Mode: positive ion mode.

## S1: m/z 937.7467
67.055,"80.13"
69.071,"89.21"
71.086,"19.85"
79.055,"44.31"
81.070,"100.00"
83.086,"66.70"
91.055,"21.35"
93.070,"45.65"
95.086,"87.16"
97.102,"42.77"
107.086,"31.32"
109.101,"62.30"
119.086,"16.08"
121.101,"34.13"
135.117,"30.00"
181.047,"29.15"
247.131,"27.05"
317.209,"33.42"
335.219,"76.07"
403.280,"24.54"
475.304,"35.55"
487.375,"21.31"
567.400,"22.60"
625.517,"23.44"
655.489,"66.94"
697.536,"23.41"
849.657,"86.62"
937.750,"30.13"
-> Best ion formula, uncertain: C57H102NaO8+. RT = 24.4 min.
Fragment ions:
  937.750 C57H102NaO8+ precursor
  475.304 C26H44NaO6+
  247.131 C13H20NaO3+
  135.117 C10H15+
  119.086 C9H11+
  109.101 C8H13+
  107.086 C8H11+
  97.102 C7H13+
  95.086 C7H11+
  93.070 C7H9+
  91.055 C7H7+
  83.086 C6H11+
  81.070 C6H9+
  79.055 C6H7+
  71.086 C5H11+
  69.071 C5H9+
  67.055 C5H7+

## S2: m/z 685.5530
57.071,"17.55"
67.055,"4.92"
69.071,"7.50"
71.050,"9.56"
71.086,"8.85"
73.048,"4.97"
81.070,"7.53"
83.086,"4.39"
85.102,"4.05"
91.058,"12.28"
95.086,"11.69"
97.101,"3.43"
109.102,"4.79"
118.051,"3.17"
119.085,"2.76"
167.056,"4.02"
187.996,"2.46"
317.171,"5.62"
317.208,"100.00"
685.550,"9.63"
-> Best ion formula, uncertain: C45H74NaO3+. RT = 24.4 min

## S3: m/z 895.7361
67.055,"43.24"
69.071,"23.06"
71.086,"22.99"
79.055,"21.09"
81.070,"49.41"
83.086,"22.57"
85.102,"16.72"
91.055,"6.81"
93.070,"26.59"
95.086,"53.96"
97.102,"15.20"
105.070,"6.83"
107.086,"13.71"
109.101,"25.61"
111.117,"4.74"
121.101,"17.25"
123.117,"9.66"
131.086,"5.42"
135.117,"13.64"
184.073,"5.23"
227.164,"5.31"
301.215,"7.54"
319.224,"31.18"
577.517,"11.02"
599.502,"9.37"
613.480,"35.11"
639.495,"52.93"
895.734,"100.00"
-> By mass alone: 123.117 C9H15+, 111.117 C8H15+, 109.101 C8H13+, 107.086 C8H11+, 105.070 C8H9+, 97.102 C7H13+, 95.086 C7H11+, 93.070 C7H9+, 91.055 C7H7+, 85.102 C6H13+, 83.086 C6H11+, 81.070 C6H9+, 79.055 C6H7+, 71.086 C5H11+, 69.071 C5H9+, 67.055 C5H7+. Formula: undetermined. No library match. RT = 24.4 min

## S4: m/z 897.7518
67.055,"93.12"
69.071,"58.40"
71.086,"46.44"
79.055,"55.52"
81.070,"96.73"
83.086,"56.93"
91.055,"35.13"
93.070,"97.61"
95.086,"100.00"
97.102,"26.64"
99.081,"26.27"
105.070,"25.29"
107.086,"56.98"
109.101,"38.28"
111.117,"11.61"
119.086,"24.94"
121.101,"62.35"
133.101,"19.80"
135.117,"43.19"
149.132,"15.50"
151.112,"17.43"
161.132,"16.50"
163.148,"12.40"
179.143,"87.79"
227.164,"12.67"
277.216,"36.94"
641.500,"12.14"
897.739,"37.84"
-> Best ion formula, uncertain: C57H101O7+. RT = 24.4 min.
Fragment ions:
  163.148 C12H19+
  161.132 C12H17+
  151.112 C10H15O+
  149.132 C11H17+
  135.117 C10H15+
  133.101 C10H13+
  119.086 C9H11+
  111.117 C8H15+
  109.101 C8H13+
  107.086 C8H11+
  105.070 C8H9+
  99.081 C6H11O+
  97.102 C7H13+
  95.086 C7H11+
  93.070 C7H9+
  91.055 C7H7+
  83.086 C6H11+
  81.070 C6H9+
  79.055 C6H7+
  71.086 C5H11+
  69.071 C5H9+
  67.055 C5H7+

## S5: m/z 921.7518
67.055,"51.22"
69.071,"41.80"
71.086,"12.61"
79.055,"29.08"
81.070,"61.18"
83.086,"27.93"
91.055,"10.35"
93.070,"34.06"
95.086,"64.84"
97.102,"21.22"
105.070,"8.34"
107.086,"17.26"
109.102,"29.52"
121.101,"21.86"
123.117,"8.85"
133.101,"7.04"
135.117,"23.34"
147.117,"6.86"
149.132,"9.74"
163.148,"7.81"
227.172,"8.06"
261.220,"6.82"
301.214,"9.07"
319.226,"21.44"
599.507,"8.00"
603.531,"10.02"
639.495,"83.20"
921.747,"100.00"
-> By mass alone: 109.102 C8H13+, 107.086 C8H11+, 105.070 C8H9+, 97.102 C7H13+, 95.086 C7H11+, 93.070 C7H9+, 91.055 C7H7+, 83.086 C6H11+, 81.070 C6H9+, 79.055 C6H7+, 71.086 C5H11+, 69.071 C5H9+. Formula: undetermined. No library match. RT = 24.5 min

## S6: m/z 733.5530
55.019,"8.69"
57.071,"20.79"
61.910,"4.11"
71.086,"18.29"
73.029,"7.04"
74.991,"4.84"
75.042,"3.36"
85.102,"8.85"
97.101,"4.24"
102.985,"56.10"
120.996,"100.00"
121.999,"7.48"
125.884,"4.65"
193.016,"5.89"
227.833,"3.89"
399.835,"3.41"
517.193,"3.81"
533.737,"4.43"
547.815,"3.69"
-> By mass alone: 85.102 C6H13+, 73.029 C3H5O2+, 71.086 C5H11+. Formula: undetermined. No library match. RT = 24.5 min

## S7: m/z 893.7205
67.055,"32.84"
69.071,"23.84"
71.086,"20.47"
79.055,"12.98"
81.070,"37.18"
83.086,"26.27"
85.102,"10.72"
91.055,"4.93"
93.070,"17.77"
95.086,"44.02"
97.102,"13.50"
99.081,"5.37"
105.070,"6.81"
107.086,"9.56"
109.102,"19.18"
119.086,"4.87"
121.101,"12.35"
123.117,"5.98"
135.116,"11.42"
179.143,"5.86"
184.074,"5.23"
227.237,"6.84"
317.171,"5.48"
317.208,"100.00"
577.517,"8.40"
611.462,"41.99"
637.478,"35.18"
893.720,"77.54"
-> Composition C55H98NaO7+; not identified further. Class: Glycerolipids. RT = 24.5 min.
Fragment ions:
  893.720 C55H98NaO7+ precursor
  577.517 C35H70NaO4+
  135.116 C10H15+
  123.117 C9H15+
  119.086 C9H11+
  109.102 C8H13+
  107.086 C8H11+
  105.070 C8H9+
  99.081 C6H11O+
  97.102 C7H13+
  95.086 C7H11+
  93.070 C7H9+
  91.055 C7H7+
  85.102 C6H13+
  83.086 C6H11+
  81.070 C6H9+
  79.055 C6H7+
  71.086 C5H11+
  69.071 C5H9+
  67.055 C5H7+

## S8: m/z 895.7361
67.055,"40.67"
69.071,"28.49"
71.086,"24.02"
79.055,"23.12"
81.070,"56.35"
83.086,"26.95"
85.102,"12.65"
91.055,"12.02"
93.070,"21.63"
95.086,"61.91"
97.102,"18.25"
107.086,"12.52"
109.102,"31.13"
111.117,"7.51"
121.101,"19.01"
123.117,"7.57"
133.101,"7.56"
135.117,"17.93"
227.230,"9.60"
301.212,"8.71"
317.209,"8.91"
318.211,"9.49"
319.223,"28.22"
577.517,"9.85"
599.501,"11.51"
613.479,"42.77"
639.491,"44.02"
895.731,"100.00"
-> By mass alone: 123.117 C9H15+, 111.117 C8H15+, 109.102 C8H13+, 107.086 C8H11+, 97.102 C7H13+, 95.086 C7H11+, 93.070 C7H9+, 91.055 C7H7+, 85.102 C6H13+, 83.086 C6H11+, 81.070 C6H9+, 79.055 C6H7+, 69.071 C5H9+. Formula: undetermined. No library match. RT = 24.5 min

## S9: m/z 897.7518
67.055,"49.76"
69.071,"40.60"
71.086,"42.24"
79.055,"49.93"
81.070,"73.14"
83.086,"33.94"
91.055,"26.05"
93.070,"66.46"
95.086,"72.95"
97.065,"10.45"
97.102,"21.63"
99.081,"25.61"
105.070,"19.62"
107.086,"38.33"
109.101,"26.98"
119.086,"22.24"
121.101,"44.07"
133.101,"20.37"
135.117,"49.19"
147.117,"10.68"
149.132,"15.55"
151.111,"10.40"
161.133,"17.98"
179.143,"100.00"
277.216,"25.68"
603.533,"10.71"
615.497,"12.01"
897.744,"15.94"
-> Best ion formula, uncertain: C57H101O7+. Class: Glycerolipids. Another ion of the same compound would help confirm this. RT = 24.5 min.
Fragment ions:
  277.216 C18H29O2+
  161.133 C12H17+
  151.111 C10H15O+
  149.132 C11H17+
  147.117 C11H15+
  135.117 C10H15+
  133.101 C10H13+
  119.086 C9H11+
  109.101 C8H13+
  107.086 C8H11+
  105.070 C8H9+
  99.081 C6H11O+
  97.102 C7H13+
  97.065 C6H9O+
  95.086 C7H11+
  93.070 C7H9+
  91.055 C7H7+
  83.086 C6H11+
  81.070 C6H9+
  79.055 C6H7+
  71.086 C5H11+
  69.071 C5H9+
  67.055 C5H7+

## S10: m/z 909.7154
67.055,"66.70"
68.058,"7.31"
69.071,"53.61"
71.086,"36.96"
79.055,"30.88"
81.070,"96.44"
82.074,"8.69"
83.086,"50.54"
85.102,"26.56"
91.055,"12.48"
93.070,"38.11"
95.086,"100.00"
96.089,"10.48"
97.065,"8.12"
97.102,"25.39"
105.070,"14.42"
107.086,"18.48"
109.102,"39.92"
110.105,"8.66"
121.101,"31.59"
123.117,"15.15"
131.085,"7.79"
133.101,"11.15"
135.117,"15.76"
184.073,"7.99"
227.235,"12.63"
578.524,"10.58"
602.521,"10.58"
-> Best ion formula, uncertain: C55H98NaO8+. This spectrum alone may not be enough to confirm it. RT = 24.5 min.
Fragment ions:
  135.117 C10H15+
  133.101 C10H13+
  131.085 C10H11+
  123.117 C9H15+
  109.102 C8H13+
  107.086 C8H11+
  105.070 C8H9+
  97.102 C7H13+
  97.065 C6H9O+
  95.086 C7H11+
  93.070 C7H9+
  91.055 C7H7+
  85.102 C6H13+
  83.086 C6H11+
  81.070 C6H9+
  79.055 C6H7+
  71.086 C5H11+
  69.071 C5H9+
  67.055 C5H7+

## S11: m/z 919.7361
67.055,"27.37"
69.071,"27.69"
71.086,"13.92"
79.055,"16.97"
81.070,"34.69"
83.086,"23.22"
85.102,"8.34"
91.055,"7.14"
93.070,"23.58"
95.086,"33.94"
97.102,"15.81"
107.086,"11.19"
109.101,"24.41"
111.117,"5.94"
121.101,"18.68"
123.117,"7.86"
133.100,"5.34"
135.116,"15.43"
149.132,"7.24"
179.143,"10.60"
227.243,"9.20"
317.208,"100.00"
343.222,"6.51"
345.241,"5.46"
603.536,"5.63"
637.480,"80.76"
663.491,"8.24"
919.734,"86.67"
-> By mass alone: 109.101 C8H13+, 107.086 C8H11+, 97.102 C7H13+, 95.086 C7H11+, 93.070 C7H9+, 91.055 C7H7+, 85.102 C6H13+, 83.086 C6H11+, 81.070 C6H9+, 79.055 C6H7+, 71.086 C5H11+, 69.071 C5H9+. Formula: undetermined. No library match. RT = 24.5 min

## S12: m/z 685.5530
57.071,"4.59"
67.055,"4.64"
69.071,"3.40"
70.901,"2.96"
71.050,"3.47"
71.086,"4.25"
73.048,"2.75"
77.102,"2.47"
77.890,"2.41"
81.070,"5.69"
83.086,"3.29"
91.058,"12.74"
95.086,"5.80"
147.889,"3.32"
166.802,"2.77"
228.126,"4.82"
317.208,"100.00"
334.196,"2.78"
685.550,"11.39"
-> Best ion formula, uncertain: C45H74NaO3+. This scan alone may not settle the call. RT = 24.5 min

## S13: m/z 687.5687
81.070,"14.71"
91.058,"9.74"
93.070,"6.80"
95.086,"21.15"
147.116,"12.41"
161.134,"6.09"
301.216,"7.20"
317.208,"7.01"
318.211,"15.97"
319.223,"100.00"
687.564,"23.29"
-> Best ion formula, uncertain: C45H76NaO3+. This scan alone may not settle the call. RT = 24.5 min

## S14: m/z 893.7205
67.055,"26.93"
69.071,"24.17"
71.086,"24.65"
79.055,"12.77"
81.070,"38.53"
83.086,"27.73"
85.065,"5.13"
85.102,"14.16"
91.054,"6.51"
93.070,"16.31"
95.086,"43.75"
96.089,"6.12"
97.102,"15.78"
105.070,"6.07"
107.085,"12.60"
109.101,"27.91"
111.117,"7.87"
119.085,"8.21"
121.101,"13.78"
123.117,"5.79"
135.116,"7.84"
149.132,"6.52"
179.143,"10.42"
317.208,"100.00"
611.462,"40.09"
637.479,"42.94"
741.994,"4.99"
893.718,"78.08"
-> By mass alone: 123.117 C9H15+, 111.117 C8H15+, 109.101 C8H13+, 105.070 C8H9+, 97.102 C7H13+, 95.086 C7H11+, 93.070 C7H9+, 91.054 C7H7+, 85.102 C6H13+, 85.065 C5H9O+, 83.086 C6H11+, 81.070 C6H9+, 79.055 C6H7+, 71.086 C5H11+, 69.071 C5H9+, 67.055 C5H7+. Formula: undetermined. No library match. RT = 24.6 min

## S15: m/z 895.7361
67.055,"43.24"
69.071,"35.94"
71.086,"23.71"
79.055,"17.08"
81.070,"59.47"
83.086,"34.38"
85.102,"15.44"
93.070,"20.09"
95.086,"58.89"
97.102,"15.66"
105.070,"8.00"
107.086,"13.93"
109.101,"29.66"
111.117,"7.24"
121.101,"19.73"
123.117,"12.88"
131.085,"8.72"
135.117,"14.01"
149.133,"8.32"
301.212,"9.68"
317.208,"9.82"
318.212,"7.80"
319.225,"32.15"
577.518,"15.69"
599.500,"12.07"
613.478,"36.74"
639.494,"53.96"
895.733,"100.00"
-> By mass alone: 111.117 C8H15+, 109.101 C8H13+, 107.086 C8H11+, 105.070 C8H9+, 97.102 C7H13+, 95.086 C7H11+, 93.070 C7H9+, 85.102 C6H13+, 83.086 C6H11+, 81.070 C6H9+, 79.055 C6H7+, 71.086 C5H11+, 69.071 C5H9+, 67.055 C5H7+. Formula: undetermined. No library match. RT = 24.6 min

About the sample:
Organism or sample type: Homo sapiens
Instrument: Q Exactive Plus
Study design: Blood plasma lipid extracts from lean non-diabetic, obese non-diabetic and obese type 2 diabetic individuals were profiled to identify and quantify oxidized complex lipids (epilipidome). The design compares three phenotype groups with about 50 individuals each.
Extract: MTBE/methanol
Material: blood plasma
Project: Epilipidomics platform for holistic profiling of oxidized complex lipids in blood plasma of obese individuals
